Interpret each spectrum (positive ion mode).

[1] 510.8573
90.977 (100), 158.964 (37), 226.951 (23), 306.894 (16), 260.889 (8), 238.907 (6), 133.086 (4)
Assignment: Reads as inorganic or metal-containing ion. (p = 0.80). Observed at 498 s.

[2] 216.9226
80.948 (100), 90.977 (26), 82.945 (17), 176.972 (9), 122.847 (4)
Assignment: Probably not a sample metabolite as such: salt cluster ion, C2O2ClF3Na3+. (p = 0.97). Observed at 315 s.

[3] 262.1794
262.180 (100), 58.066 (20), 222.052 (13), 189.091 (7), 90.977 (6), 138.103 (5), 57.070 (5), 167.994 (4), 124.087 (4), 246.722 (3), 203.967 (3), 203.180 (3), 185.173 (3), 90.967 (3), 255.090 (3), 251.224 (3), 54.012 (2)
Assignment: Composition C16H24NO2+; not identified further. This scan alone may not settle the call. Observed at 494 s.

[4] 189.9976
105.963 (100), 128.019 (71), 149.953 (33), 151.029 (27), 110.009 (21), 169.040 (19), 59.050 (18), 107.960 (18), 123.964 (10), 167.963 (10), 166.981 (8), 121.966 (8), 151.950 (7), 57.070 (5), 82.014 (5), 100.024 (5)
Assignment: No annotation. Observed at 163 s.

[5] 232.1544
97.065 (100, C6H9O+), 99.044 (34, C5H7O2+), 123.081 (28, C8H11O+), 208.955 (20), 101.060 (19, C5H9O2+), 137.096 (15, C9H13O+ (loss of C2H9NO3)), 95.085 (15, C7H11+), 98.068 (14), 109.101 (11, C8H13+), 111.080 (10, C7H11O+), 96.922 (9), 210.951 (9), 151.950 (7), 104.991 (7), 144.089 (6), 184.922 (6)
Assignment: C11H22NO4+; most likely C11H18O4 as [M+NH4]+. No structure assigned. (p = 0.89). Observed at 193 s.

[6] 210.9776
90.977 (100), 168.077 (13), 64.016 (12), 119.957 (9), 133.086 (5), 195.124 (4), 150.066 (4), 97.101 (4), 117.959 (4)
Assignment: Unknown. Observed at 496 s.

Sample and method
Mass spectrometer: Q Exactive
Run details: blank or medium control
Study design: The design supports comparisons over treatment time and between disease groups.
Data set: Untargeted Metabolomics Samples UCSD
Tags: untargeted metabolomics, LCMS
